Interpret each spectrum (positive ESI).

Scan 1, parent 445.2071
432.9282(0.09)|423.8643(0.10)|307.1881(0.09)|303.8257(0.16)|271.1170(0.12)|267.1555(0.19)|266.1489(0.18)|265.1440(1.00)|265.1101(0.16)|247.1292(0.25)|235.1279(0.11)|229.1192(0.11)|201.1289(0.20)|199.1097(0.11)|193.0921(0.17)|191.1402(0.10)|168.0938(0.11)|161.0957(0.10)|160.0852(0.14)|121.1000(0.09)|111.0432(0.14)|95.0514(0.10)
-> C21H33O10+; most likely C21H32O10 as [M+H]+. No structure assigned. RT = 2.5 min.
Assigned peaks: 307.1881 = C18H27O4+ (C3H6O6 lost) | 271.1170 = C13H19O6+ (C8H14O4 lost) | 265.1440 = C15H21O4+ (C6H12O6 lost) | 265.1101 = C14H17O5+ (C7H16O5 lost) | 201.1289 = C14H17O+ | 199.1097 = C14H15O+ | 161.0957 = C11H13O+ | 121.1000 = C9H13+ | 111.0432 = C6H7O2+
Possible structures for C21H32O10 [M+H]+ (probability): 0.44 dihydrophaseic acid 4-O-glucoside, CC(C=CC1(O)C2(C)COC1(C)CC(OC1OC(CO)C(O)C(O)C1O)C2)=CC(=O)O | 0.56 something else

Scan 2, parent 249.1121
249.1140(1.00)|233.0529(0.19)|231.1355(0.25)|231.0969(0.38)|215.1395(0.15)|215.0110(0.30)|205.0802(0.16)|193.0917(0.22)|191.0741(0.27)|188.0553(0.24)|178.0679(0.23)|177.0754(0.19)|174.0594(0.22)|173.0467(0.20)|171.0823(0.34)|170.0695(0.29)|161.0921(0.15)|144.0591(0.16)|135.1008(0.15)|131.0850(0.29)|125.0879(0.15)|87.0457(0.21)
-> The ion is C14H17O4+. This scan alone may not settle the call. Some main peaks are unassigned, so the spectrum may be mixed. RT = 2.7 min

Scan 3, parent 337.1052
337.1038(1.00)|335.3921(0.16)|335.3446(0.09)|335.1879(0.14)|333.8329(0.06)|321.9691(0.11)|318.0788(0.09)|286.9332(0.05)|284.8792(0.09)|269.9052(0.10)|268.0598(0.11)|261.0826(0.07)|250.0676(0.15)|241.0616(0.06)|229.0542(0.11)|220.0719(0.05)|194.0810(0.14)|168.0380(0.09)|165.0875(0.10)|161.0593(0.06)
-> Tentative composition C18H18NaO5+. Another ion of the same compound would help confirm this. RT = 2.6 min

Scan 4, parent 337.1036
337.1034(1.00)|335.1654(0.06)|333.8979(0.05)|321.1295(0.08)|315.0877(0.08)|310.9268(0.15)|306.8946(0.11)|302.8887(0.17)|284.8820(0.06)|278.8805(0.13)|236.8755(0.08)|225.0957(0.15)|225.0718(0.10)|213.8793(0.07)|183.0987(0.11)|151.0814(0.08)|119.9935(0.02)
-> The ion is C18H18NaO5+. Another ion of the same compound would help confirm this. RT = 1.5 min

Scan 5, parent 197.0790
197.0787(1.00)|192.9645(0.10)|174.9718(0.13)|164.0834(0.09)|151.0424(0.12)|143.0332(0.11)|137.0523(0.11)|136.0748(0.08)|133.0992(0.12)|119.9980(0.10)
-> The ion is C8H14NaO4+. Another ion of the same compound would help confirm this. RT = 2.7 min

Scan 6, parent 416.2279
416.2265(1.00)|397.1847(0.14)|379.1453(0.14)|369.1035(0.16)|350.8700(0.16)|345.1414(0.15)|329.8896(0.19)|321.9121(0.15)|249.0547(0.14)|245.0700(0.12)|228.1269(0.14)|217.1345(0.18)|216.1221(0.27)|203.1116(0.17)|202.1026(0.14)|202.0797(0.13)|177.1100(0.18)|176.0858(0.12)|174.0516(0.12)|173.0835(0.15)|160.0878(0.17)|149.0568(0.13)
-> The ion is C20H34NO8+. This scan alone may not settle the call. Some main peaks are unassigned, so the spectrum may be mixed. RT = 2.6 min

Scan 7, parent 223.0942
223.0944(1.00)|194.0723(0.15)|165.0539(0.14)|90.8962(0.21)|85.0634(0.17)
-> Tentative composition C10H16NaO4+. Another ion of the same compound would help confirm this. RT = 2.0 min

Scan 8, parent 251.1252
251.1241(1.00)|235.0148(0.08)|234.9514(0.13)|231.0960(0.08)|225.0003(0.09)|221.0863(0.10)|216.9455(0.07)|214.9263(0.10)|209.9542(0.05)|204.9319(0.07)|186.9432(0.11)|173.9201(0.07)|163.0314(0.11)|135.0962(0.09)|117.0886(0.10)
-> Tentative composition C12H20NaO4+. This scan alone may not settle the call. RT = 2.4 min

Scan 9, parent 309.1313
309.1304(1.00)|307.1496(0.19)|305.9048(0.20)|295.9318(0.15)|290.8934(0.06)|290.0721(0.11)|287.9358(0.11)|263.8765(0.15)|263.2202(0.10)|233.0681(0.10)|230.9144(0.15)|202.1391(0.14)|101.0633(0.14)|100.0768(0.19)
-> Tentative composition C14H22NaO6+. Another ion of the same compound would help confirm this. Some main peaks are unassigned, so the spectrum may be mixed. RT = 1.4 min

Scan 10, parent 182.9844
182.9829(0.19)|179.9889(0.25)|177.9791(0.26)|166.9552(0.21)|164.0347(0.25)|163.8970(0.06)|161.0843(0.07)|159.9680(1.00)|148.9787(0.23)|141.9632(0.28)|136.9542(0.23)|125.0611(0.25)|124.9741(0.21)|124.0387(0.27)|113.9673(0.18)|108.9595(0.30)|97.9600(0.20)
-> Likely inorganic or metal-containing ion. This scan alone may not settle the call. RT = 1.1 min

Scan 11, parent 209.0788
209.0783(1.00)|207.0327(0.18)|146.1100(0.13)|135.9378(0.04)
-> Tentative composition C9H14NaO4+. This scan alone may not settle the call. RT = 2.4 min

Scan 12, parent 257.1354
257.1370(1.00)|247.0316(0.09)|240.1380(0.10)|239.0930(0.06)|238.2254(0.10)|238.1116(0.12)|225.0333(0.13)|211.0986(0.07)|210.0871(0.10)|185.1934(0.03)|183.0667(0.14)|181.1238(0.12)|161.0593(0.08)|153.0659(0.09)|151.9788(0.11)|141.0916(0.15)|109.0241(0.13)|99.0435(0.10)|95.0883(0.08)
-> Tentative composition C11H22NaO5+. Another ion of the same compound would help confirm this. RT = 2.7 min

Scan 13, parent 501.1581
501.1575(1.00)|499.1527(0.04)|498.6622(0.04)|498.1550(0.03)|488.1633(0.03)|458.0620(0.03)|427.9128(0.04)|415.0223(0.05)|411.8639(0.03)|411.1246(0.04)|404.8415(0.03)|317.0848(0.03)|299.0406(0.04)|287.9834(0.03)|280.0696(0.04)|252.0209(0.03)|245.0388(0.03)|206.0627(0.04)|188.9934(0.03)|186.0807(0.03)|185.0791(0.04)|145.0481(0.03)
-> Tentative composition C20H30NaO13+. Another ion of the same compound would help confirm this. RT = 2.3 min

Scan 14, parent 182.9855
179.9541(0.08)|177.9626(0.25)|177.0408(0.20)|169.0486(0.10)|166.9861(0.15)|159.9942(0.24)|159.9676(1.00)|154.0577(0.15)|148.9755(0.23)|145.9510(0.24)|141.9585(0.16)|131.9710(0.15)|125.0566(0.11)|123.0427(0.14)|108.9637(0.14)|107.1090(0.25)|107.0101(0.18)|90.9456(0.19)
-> Likely inorganic or metal-containing ion. This scan alone may not settle the call. RT = 2.2 min

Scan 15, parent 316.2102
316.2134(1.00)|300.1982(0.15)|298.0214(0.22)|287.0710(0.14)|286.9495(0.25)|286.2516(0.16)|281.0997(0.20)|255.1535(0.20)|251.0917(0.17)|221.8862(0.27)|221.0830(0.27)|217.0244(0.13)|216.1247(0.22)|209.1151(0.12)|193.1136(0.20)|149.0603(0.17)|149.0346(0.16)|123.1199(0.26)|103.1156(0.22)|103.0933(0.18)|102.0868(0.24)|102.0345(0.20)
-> Tentative composition C16H30NO5+. This scan alone may not settle the call. Some main peaks are unassigned, so the spectrum may be mixed. RT = 2.2 min

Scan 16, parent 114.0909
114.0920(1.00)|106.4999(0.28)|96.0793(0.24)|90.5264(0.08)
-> The ion is C6H12NO+. This scan alone may not settle the call. RT = 1.4 min

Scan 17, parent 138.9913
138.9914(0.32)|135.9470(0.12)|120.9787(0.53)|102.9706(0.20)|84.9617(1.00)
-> Probably not a sample metabolite as such: calcium adduct ion, CaCH7O5+. RT = 1.6 min

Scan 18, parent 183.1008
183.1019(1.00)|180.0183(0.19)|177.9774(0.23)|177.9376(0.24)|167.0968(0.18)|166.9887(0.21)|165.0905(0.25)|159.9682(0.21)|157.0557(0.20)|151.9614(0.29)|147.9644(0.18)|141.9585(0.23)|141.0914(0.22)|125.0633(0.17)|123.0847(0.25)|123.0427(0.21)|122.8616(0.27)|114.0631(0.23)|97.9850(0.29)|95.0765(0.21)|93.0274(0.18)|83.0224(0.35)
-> The ion is C10H15O3+. This scan alone may not settle the call. Some main peaks are unassigned, so the spectrum may be mixed. RT = 2.0 min

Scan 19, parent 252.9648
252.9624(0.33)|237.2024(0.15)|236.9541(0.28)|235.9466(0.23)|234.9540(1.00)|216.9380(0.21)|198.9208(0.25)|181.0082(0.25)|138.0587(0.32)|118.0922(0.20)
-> Likely inorganic or metal-containing ion. This scan alone may not settle the call. RT = 1.9 min

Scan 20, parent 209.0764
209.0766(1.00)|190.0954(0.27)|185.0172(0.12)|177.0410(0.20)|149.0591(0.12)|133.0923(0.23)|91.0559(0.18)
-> Tentative composition C9H14NaO4+. This scan alone may not settle the call. RT = 2.4 min

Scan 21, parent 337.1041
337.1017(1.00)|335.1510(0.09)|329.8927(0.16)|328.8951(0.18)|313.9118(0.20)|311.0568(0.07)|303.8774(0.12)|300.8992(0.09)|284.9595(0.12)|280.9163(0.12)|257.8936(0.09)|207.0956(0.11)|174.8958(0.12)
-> Tentative composition C18H18NaO5+. Another ion of the same compound would help confirm this. RT = 2.1 min

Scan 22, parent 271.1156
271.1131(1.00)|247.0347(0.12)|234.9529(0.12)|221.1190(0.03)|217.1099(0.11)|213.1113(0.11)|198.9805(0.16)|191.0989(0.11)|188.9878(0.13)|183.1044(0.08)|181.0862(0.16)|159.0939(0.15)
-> The ion is C11H20NaO6+. Another ion of the same compound would help confirm this. RT = 2.6 min

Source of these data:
MS platform: maXis
Study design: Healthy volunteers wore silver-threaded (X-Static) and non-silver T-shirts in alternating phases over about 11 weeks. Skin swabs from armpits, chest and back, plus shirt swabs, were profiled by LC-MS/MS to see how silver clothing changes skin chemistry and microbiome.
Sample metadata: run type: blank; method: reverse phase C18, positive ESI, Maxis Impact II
Study: Lululemon clothes study
